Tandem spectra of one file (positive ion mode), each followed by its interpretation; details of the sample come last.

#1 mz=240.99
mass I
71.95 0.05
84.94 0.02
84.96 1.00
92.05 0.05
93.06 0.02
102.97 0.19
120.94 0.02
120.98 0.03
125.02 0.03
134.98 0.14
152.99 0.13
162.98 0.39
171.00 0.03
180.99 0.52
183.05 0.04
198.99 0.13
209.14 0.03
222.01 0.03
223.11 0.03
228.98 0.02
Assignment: Likely inorganic or metal-containing ion. Observed at 1.7 min.

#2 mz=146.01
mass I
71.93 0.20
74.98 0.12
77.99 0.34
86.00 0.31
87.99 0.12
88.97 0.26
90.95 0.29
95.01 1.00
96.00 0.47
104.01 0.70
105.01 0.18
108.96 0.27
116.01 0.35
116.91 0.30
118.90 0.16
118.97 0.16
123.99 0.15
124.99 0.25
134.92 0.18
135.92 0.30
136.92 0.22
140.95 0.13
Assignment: Likely inorganic or metal-containing ion. This scan alone may not settle the call. Observed at 1.7 min.

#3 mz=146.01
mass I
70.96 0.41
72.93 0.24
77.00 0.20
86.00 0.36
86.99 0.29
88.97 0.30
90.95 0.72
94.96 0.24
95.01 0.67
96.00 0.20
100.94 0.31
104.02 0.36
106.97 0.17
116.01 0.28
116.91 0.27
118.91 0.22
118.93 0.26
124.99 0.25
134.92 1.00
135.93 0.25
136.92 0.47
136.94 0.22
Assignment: Likely inorganic or metal-containing ion. This scan alone may not settle the call. Observed at 1.8 min.

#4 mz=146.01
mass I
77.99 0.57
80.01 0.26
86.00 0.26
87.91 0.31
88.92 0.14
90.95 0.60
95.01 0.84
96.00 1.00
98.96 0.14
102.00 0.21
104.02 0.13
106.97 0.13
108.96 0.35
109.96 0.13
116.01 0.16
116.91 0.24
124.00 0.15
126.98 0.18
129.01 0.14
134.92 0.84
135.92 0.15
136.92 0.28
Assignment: Likely inorganic or metal-containing ion. This scan alone may not settle the call. Observed at 1.8 min.

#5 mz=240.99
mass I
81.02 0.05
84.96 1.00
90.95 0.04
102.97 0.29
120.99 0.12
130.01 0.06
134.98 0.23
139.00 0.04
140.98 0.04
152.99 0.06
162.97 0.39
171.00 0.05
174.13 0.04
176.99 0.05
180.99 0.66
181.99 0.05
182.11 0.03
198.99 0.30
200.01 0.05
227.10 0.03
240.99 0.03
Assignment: Likely inorganic or metal-containing ion. Observed at 1.9 min.

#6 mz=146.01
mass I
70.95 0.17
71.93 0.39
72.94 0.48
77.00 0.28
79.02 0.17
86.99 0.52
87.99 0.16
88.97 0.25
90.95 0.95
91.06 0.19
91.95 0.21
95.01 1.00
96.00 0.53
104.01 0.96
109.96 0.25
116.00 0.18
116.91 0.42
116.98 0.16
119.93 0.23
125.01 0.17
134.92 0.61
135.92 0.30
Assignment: Likely inorganic or metal-containing ion. This scan alone may not settle the call. Observed at 2.0 min.

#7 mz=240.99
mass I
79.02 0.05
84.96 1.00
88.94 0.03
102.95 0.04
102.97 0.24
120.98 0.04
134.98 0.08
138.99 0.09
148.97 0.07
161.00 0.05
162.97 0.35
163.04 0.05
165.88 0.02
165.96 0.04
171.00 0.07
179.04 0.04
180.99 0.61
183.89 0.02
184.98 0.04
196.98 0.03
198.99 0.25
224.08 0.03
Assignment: Likely inorganic or metal-containing ion. Observed at 2.0 min.

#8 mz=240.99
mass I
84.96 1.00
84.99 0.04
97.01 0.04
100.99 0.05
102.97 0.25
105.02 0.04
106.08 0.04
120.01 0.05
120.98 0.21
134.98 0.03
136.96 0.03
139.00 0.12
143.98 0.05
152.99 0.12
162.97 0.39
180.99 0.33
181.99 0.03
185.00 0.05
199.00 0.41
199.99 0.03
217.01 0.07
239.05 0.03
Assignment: Likely inorganic or metal-containing ion. Observed at 2.1 min.

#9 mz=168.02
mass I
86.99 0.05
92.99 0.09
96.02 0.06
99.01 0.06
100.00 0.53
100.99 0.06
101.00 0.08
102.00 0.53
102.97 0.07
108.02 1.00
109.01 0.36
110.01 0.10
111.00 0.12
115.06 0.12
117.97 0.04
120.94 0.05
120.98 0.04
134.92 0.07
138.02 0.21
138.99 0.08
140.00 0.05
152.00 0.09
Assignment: Reads as magnesium adduct ion (MgC5H8N2OS+). Observed at 2.1 min.

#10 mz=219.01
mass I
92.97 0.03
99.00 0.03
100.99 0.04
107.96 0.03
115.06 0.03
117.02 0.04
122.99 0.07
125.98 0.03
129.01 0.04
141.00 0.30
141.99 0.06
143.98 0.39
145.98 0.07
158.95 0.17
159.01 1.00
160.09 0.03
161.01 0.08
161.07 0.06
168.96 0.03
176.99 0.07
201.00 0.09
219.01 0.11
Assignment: Likely inorganic or metal-containing ion. This scan alone may not settle the call. Observed at 2.1 min.

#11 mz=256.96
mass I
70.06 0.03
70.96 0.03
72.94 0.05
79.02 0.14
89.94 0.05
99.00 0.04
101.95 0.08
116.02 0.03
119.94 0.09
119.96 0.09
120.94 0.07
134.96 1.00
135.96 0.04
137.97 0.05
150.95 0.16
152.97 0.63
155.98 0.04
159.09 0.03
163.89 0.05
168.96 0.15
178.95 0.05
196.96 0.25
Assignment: Likely inorganic or metal-containing ion. Observed at 2.1 min.

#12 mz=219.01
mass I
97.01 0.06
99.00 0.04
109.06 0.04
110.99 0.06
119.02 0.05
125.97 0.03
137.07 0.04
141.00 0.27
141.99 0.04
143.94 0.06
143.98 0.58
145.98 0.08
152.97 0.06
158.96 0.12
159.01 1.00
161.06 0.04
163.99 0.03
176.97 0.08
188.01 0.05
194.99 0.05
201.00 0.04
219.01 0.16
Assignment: Likely inorganic or metal-containing ion. This scan alone may not settle the call. Observed at 2.2 min.

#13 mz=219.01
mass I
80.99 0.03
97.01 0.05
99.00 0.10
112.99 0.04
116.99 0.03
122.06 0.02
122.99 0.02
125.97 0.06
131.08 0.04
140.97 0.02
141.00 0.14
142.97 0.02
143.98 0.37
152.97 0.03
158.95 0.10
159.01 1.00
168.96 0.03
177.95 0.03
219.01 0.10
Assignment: Likely inorganic or metal-containing ion. This scan alone may not settle the call. Observed at 2.3 min.

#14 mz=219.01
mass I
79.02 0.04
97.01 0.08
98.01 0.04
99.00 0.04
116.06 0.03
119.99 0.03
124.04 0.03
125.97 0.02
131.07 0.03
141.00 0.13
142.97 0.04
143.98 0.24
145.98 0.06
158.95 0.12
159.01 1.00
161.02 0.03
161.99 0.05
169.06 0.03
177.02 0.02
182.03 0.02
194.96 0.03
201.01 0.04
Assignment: Likely inorganic or metal-containing ion. This scan alone may not settle the call. Observed at 2.3 min.

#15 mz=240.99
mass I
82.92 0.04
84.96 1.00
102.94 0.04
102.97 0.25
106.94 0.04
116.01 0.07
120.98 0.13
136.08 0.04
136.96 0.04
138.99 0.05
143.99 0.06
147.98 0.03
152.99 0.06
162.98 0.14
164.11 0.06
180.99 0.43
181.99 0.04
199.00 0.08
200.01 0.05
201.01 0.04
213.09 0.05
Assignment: Likely inorganic or metal-containing ion. This scan alone may not settle the call. Observed at 2.3 min.

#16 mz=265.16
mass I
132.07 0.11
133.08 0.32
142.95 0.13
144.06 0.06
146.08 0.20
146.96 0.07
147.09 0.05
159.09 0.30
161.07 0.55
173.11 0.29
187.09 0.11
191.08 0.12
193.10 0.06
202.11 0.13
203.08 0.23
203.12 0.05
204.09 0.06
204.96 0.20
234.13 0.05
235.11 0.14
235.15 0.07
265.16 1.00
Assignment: Tentative composition C14H21N2O3+. This scan alone may not settle the call. Observed at 2.4 min.

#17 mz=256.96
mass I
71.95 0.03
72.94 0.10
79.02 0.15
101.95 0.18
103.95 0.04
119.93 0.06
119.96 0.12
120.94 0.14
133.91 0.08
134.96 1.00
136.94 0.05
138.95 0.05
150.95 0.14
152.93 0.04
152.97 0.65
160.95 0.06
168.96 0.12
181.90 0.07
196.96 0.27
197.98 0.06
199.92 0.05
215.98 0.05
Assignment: Likely inorganic or metal-containing ion. This scan alone may not settle the call. Observed at 2.4 min.

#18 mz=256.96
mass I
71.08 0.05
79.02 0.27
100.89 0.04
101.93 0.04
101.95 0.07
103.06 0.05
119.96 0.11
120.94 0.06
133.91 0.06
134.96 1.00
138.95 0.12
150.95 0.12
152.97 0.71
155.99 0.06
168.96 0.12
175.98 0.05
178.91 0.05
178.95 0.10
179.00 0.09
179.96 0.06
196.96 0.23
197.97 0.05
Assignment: Likely inorganic or metal-containing ion. Observed at 2.4 min.

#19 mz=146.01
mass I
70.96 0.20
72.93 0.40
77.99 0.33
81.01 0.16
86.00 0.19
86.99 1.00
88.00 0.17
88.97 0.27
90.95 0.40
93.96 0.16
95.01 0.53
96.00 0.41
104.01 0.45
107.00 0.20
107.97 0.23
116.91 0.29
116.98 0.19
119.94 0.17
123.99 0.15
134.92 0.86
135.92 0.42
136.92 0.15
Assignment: Likely inorganic or metal-containing ion. This scan alone may not settle the call. Observed at 2.5 min.

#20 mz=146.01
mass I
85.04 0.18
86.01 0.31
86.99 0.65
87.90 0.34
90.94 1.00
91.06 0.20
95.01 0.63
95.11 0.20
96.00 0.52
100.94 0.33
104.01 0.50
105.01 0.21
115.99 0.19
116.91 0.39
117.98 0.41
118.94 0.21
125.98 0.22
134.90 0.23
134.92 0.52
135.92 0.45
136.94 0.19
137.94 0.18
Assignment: Likely inorganic or metal-containing ion. This scan alone may not settle the call. Observed at 2.5 min.

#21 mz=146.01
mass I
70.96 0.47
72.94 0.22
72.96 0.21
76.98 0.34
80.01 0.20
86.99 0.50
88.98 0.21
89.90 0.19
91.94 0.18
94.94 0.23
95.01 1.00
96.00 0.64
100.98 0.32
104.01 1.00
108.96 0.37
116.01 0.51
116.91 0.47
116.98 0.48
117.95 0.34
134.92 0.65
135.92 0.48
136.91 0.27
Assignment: Likely inorganic or metal-containing ion. This scan alone may not settle the call. Observed at 2.7 min.

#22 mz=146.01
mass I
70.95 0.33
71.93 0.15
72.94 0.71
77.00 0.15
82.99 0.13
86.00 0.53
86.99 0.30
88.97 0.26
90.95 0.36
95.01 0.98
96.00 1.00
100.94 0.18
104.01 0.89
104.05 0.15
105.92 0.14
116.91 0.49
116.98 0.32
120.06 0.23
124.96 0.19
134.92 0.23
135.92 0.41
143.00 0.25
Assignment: Likely inorganic or metal-containing ion. This scan alone may not settle the call. Observed at 2.8 min.

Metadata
Instrument: Maxis II HD Bruker q-TOF
Run type: standard
Study: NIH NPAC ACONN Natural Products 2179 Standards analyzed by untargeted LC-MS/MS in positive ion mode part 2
